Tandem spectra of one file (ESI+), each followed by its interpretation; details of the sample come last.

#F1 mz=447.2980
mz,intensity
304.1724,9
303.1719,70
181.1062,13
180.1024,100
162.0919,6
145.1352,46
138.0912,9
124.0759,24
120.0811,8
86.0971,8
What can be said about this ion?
Fragments with one fitting formula: 120.0811 C8H10N+, 86.0971 C5H12N+. Retention time: 3.0 min.

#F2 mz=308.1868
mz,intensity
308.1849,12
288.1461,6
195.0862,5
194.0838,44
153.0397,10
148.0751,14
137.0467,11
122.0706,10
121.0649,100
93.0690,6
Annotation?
Ion formula C17H26NO4+; adduct and structure open. This scan alone may not settle the call. (p = 0.95). Retention time: 3.0 min.
Assigned peaks: m/z 121.0649 C8H9O+ | m/z 308.1849 C17H26NO4+ (precursor)

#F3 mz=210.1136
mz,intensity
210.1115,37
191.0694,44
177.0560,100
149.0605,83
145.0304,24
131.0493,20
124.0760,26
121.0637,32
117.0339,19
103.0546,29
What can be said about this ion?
Best ion formula, uncertain: C11H16NO3+. Retention time: 3.0 min.

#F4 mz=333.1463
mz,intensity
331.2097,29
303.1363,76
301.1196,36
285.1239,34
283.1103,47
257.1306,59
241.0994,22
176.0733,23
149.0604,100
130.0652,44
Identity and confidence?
Best ion formula, uncertain: C17H21N2O5+. This ion alone may not settle the call. (p = 0.66). Retention time: 3.1 min.
Assigned peaks: m/z 130.0652 C9H8N+ | m/z 149.0604 C9H9O2+ | m/z 241.0994 C14H13N2O2+ (loss of C3H8O3) | m/z 257.1306 C15H17N2O2+ (loss of C2H4O3) | m/z 283.1103 C16H15N2O3+ (loss of CH6O2) | m/z 285.1239 C16H17N2O3+ (loss of CH4O2) | m/z 301.1196 C16H17N2O4+ (loss of CH4O) | m/z 303.1363 C16H19N2O4+ (loss of CH2O)

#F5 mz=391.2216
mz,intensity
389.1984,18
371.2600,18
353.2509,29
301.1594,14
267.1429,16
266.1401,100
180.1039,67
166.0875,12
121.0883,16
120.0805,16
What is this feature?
Best ion formula, uncertain: C19H32N2NaO5+. This ion alone may not settle the call. Retention time: 3.2 min.

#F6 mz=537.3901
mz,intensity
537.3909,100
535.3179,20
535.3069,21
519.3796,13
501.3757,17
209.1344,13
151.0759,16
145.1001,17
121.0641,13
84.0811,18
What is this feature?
Best ion formula, uncertain: C30H53N2O6+. This scan alone may not settle the call. Retention time: 3.3 min.

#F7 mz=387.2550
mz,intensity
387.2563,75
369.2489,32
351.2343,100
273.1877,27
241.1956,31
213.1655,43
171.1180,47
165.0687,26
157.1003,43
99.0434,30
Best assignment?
Ion formula C24H35O4+; adduct and structure open. Retention time: 3.3 min.

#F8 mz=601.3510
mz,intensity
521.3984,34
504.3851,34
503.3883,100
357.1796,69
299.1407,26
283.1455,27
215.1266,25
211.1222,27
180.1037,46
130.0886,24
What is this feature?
Likely formula C30H52N2O8S ([M+H]+, ion C30H53N2O8S+). Likely class: Steroids and steroid derivatives. This scan alone may not settle the call. (p = 0.90). Retention time: 3.3 min.
Assigned peaks: m/z 211.1222 C11H17NO3+• | m/z 283.1455 C17H19N2O2+ | m/z 299.1407 C17H19N2O3+ | m/z 357.1796 C17H27NO7+• | m/z 503.3883 C30H51N2O4+ (loss of H2O4S) | m/z 521.3984 C30H53N2O5+ (loss of SO3)

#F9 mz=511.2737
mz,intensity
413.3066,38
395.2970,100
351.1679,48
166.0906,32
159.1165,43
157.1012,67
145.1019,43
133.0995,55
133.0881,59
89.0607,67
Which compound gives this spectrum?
Best ion formula, uncertain: C27H43O7S+. Retention time: 3.4 min.

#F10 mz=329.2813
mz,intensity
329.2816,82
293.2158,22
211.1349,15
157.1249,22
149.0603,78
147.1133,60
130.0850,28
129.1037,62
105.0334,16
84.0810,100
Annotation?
Tentatively Lys-C12:0, CCCCCCCCCCCC(=O)NC(CCCCN)C(=O)O or a related isomer (C18H36N2O3, [M+H]+). Likely class: Carboxylic acids and derivatives. (p = 0.58). Retention time: 3.7 min.
Ranked candidates for C18H36N2O3 [M+H]+: Lys-C12:0, CCCCCCCCCCCC(=O)NC(CCCCN)C(=O)O (0.15) | Lauroyl Lysine, CCCCCCCCCCCC(=O)NCCCCC(N)C(=O)O (0.08) | something else (0.77)
Assigned peaks: m/z 84.0810 C5H10N+ | m/z 105.0334 C7H5O+ | m/z 129.1037 C6H13N2O+ | m/z 147.1133 C6H15N2O2+ | m/z 149.0603 C9H9O2+ | m/z 329.2816 C18H37N2O3+ (precursor)

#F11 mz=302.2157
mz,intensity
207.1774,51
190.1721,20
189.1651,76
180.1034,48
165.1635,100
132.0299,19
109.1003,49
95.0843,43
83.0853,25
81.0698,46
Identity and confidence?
Best ion formula, uncertain: C16H32NO2S+. This spectrum alone may not be enough to confirm it. Retention time: 4.0 min.

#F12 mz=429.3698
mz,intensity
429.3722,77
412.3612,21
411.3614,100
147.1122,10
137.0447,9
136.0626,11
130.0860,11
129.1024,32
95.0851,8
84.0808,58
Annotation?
Best ion formula, uncertain: C24H49N2O4+. (p = 0.80). Retention time: 4.1 min.
Assigned peaks: m/z 84.0808 C5H10N+ | m/z 95.0851 C7H11+ | m/z 129.1024 C6H13N2O+ | m/z 130.0860 C6H12NO2+ | m/z 411.3614 C24H47N2O3+ (loss of H2O) | m/z 429.3722 C24H49N2O4+ (precursor)

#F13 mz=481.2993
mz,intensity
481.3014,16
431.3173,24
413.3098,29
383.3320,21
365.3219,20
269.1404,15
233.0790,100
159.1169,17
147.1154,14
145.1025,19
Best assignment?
Likely formula C27H48O7S ([M+H-2H2O]+, ion C27H45O5S+). Likely class: Steroids and steroid derivatives. This scan alone may not settle the call. (p = 0.85). Retention time: 4.2 min.
Assigned peaks: m/z 145.1025 C11H13+ | m/z 159.1169 C12H15+ | m/z 269.1404 C14H21O5+ | m/z 383.3320 C27H43O+ (loss of H2O4S) | m/z 431.3173 C27H43O4+ (loss of H2OS) | m/z 481.3014 C27H45O5S+ (precursor)

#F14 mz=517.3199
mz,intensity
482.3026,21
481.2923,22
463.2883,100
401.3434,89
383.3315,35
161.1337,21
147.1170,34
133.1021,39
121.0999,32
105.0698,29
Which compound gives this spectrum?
Best ion formula, uncertain: C27H49O7S+. (p = 0.58). Retention time: 4.2 min.
Assigned peaks: m/z 105.0698 C8H9+ | m/z 133.1021 C10H13+ | m/z 147.1170 C11H15+ | m/z 161.1337 C12H17+ | m/z 463.2883 C27H43O4S+ (loss of 3 H2O)

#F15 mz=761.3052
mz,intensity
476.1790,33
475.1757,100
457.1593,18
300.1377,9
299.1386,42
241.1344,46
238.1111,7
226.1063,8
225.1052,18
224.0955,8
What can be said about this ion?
Best ion formula, uncertain: C39H45N4O12+. (p = 0.61). Retention time: 4.4 min.
Ranked candidates for C39H44N4O12 [M+H]+: Bilirubin glucuronide, C=CC1=C(C)C(=Cc2[nH]c(Cc3[nH]c(C=C4NC(=O)C(C)=C4C=C)c(C)c3CCC(=O)O)c(CCC(=O)OC3OC(C(=O)O)C(O)C(O)C3O)c2C)NC1=O (0.16) | C=CC1=C(C)C(=Cc2[nH]c(Cc3c(CCC(=O)O)c(C)c(C=C4NC(=O)C(C)=C4C=C)n3C3OC(C(=O)O)C(O)C(O)C3O)c(CCC(=O)O)c2C)NC1=O (in silico) (0.06) | mono(glucosyluronic acid)bilirubin, C=CC1=C(C)C(=Cc2[nH]c(Cc3[nH]c(C=C4NC(=O)C(C)=C4C=C)c(C)c3CCC(=O)OC3OC(C(=O)O)C(O)C(O)C3O)c(CCC(=O)O)c2C)NC1=O (0.05) | C=CC1=C(C)C(=Cc2[nH]c(Cc3[nH]c(C=C4NC(=O)C(C)=C4C=C)c(C)c3CCC(=O)O)c(CCC(=O)OC3C(O)C(O)OC(C(=O)O)C3O)c2C)NC1=O (0.03) | something else (0.70)
Assigned peaks: m/z 241.1344 C15H17N2O+ | m/z 299.1386 C14H21NO6+• | m/z 457.1593 C18H25N4O10+

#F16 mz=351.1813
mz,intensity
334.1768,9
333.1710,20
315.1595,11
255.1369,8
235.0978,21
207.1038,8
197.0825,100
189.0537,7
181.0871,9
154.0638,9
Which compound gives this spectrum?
Likely formula C19H26O6 ([M+H]+, ion C19H27O6+). (p = 0.75). Retention time: 4.4 min.
Assigned peaks: m/z 181.0871 C10H13O3+ | m/z 197.0825 C10H13O4+ | m/z 235.0978 C13H15O4+ | m/z 315.1595 C19H23O4+ (loss of 2 H2O) | m/z 333.1710 C19H25O5+ (loss of H2O)

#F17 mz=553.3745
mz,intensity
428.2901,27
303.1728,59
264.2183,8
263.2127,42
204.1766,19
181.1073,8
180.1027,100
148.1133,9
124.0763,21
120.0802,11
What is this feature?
Fragments with one fitting formula: 148.1133 C10H14N+, 124.0763 C7H10NO+. Retention time: 4.5 min.

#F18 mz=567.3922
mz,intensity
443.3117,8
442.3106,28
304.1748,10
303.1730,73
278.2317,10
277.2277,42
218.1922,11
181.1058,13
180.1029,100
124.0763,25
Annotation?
Fragments with one fitting formula: 124.0763 C7H10NO+. Retention time: 4.6 min.

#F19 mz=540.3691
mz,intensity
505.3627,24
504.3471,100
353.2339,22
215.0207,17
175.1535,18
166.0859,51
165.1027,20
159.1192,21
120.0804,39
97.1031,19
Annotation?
Tentatively Phenylalanine conjugated chenodeoxycholic acid, CC(CCC(=O)NC(Cc1ccccc1)C(=O)O)C1CCC2C3C(O)CC4CC(O)CCC4(C)C3CCC12C or a related isomer (C33H49NO5, [M+H]+). Retention time: 4.9 min.

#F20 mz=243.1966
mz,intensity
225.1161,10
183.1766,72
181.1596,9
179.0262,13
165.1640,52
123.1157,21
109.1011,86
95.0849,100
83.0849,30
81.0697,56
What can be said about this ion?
Ion formula C14H27O3+; adduct and structure open. This scan alone may not settle the call. Retention time: 5.2 min.

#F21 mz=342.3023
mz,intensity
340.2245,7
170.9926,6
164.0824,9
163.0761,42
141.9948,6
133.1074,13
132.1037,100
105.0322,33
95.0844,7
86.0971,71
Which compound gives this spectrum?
Ion formula C20H40NO3+; adduct and structure open. This scan alone may not settle the call. Retention time: 6.5 min.

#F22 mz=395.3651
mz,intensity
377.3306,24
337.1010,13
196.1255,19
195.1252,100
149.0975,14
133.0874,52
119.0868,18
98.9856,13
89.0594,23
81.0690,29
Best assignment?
Fragments with one fitting formula: 149.0975 C10H13O+, 119.0868 C9H11+, 89.0594 C4H9O2+. Possible markers: 89.0594 (polyethylene glycol unit). Retention time: 6.5 min.

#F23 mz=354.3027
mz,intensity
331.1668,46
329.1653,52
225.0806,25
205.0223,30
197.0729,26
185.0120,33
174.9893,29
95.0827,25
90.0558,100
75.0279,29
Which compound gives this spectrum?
Best ion formula, uncertain: C21H40NO3+. Some main peaks are unassigned, so the spectrum may be mixed. Retention time: 6.6 min.

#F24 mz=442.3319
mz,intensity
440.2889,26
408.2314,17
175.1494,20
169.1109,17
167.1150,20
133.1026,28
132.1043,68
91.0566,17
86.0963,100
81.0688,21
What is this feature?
Fragments with one fitting formula: 133.1026 C10H13+, 86.0963 C5H12N+. Possible markers: 86.0963 (leucine or isoleucine immonium). Retention time: 6.8 min.

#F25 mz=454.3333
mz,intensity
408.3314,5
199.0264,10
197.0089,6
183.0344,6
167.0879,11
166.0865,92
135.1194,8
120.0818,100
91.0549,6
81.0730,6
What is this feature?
Likely formula C29H43NO3 ([M+H]+, ion C29H44NO3+). Likely class: Carboxylic acids and derivatives. (p = 0.83). Retention time: 7.1 min.
Assigned peaks: m/z 91.0549 C7H7+ | m/z 120.0818 C8H10N+ | m/z 166.0865 C9H12NO2+

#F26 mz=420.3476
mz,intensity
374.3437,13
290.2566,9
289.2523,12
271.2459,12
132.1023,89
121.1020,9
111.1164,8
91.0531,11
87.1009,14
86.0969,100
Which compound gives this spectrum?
Likely formula C26H45NO3 ([M+H]+, ion C26H46NO3+). Likely class: Carboxylic acids and derivatives. (p = 0.74). Retention time: 7.1 min.
Assigned peaks: m/z 86.0969 C5H12N+ | m/z 111.1164 C8H15+ | m/z 121.1020 C9H13+ | m/z 132.1023 C6H14NO2+ | m/z 289.2523 C20H33O+ | m/z 374.3437 C25H44NO+ (loss of CH2O2)

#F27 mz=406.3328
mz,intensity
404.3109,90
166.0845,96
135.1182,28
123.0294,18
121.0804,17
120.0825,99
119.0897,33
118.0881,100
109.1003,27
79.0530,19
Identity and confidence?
Best ion formula, uncertain: C25H44NO3+. Some main peaks are unassigned, so the spectrum may be mixed. Retention time: 7.1 min.

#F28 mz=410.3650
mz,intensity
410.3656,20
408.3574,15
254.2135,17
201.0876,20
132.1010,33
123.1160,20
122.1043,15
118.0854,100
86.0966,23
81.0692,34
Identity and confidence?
Best ion formula, uncertain: C25H48NO3+. Retention time: 7.7 min.

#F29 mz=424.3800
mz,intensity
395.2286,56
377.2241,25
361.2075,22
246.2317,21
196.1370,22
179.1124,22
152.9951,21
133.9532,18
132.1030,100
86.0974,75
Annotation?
Best ion formula, uncertain: C26H50NO3+. Some main peaks are unassigned, so the spectrum may be mixed. Retention time: 7.9 min.

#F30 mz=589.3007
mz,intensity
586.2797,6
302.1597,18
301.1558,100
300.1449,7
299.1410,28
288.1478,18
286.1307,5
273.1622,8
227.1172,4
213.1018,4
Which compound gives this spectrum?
Likely formula C33H40N4O6 ([M+H]+, ion C33H41N4O6+). (p = 0.74). Retention time: 8.0 min.
Ranked candidates for C33H40N4O6 [M+H]+: CCC1=C(C)C(=Cc2[nH]c(Cc3[nH]c(C=C4NC(=O)C(CC)=C4C)c(C)c3CCC(=O)O)c(CCC(=O)O)c2C)NC1=O (0.25) | CCC1=C(C)C(=Cc2[nH]c(Cc3[nH]c(C=C4NC(=O)C(C)=C4CC)c(C)c3CCC(=O)O)c(CCC(=O)O)c2C)NC1=O (0.20) | CCC1=C(C)C(=O)N=C1Cc1[nH]c(Cc2[nH]c(CC3=NC(=O)C(C)=C3CC)c(C)c2CCC(=O)O)c(CCC(=O)O)c1C (0.06) | CCC1=C(C)C(=O)NC1=Cc1[nH]c(Cc2[nH]c(CC3=NC(=O)C(C)=C3CC)c(CCC(=O)O)c2C)c(C)c1CCC(=O)O (0.04) | something else (0.45)
Assigned peaks: m/z 273.1622 C16H21N2O2+ | m/z 286.1307 C13H20NO6+ | m/z 288.1478 C16H20N2O3+• | m/z 299.1410 C17H19N2O3+ | m/z 301.1558 C17H21N2O3+

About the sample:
Organism: Homo sapiens
Instrument: maXis
This injection: extract: ethanol extraction; recent antibiotic use: <1 week; material: stool; clinical group: rotavirus vaccine non-responder
Study: CMI - UVA Fecal Metabolomics 10.11.2018
Keywords: CMI, GNPS, Fecal, Metabolomics
Repository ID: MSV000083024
